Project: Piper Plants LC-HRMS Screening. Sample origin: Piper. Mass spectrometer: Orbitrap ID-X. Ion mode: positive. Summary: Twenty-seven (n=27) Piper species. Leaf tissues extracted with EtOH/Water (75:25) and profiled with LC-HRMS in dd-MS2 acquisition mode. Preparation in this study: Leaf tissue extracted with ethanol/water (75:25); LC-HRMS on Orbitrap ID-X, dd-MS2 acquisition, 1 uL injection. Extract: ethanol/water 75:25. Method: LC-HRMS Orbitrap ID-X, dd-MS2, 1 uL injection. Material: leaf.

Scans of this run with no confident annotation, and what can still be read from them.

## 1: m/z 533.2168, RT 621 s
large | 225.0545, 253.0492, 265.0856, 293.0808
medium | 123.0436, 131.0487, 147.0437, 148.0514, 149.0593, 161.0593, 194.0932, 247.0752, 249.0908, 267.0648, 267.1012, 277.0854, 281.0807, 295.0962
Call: Candidate ion formulas, none certain: C31H33O8+ 0.87. If C31H33O8+: peaks explained: 295.0962 C18H15O4+, 293.0808 C18H13O4+, 281.0807 C17H13O4+, 277.0854 C18H13O3+, 267.1012 C17H15O3+, 267.0648 C16H11O4+, 265.0856 C17H13O3+, 253.0492 C15H9O4+, 249.0908 C17H13O2+, 247.0752 C17H11O2+, 225.0545 C14H9O3+, 161.0593 C10H9O2+, 149.0593 C9H9O2+, 147.0437 C9H7O2+, 131.0487 C9H7O+, 123.0436 C7H7O2+. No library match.

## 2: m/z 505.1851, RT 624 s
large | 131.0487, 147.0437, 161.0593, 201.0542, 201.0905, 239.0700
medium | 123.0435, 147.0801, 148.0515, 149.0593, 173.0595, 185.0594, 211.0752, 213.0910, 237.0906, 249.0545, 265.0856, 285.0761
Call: Candidate ion formulas, none certain: C29H29O8+ 0.75; C21H33N2O10S+ 0.20. The first would be C29H28O8 as [M+H]+. If C29H29O8+: assigned ions: 265.0856 C17H13O3+, 249.0545 C16H9O3+, 239.0700 C15H11O3+, 237.0906 C16H13O2+, 213.0910 C14H13O2+, 211.0752 C14H11O2+, 201.0905 C13H13O2+, 201.0542 C12H9O3+, 185.0594 C12H9O2+, 173.0595 C11H9O2+, 161.0593 C10H9O2+, 149.0593 C9H9O2+, 147.0801 C10H11O+, 147.0437 C9H7O2+, 131.0487 C9H7O+, 123.0435 C7H7O2+. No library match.

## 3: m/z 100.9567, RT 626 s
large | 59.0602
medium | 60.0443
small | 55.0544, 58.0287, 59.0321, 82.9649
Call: No formula scored well. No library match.

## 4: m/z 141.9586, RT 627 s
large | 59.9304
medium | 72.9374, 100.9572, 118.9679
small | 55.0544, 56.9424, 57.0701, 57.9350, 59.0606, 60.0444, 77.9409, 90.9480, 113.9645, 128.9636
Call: Reads as inorganic or metal-containing ion. (p = 0.80)

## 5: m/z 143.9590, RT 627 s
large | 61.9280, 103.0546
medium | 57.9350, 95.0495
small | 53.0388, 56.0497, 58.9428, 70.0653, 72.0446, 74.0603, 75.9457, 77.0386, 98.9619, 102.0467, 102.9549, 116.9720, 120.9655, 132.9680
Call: Reads as inorganic or metal-containing ion. This scan alone may not settle the call. (p = 0.78)

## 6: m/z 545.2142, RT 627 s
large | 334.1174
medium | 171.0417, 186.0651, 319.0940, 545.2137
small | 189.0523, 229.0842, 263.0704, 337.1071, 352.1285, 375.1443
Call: Likely formula C30H34O8 ([M+Na]+, ion C30H34NaO8+). (p = 0.83).
Peaks: 545.2137: C30H34NaO8+ (precursor) | 334.1174: C19H19NaO4+• | 319.0940: C18H16NaO4+ | 189.0523: C9H10NaO3+ | 186.0651: C10H11NaO2+• | 171.0417: C9H8NaO2+

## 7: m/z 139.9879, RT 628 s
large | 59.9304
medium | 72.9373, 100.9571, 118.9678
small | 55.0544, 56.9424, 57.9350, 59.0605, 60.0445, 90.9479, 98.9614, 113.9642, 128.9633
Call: Reads as inorganic or metal-containing ion. (p = 0.80)

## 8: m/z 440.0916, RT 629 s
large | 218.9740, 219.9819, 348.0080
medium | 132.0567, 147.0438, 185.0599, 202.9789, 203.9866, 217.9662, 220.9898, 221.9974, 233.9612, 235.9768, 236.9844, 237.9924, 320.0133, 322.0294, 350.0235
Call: Reads as metal adduct ion. (p = 0.60)
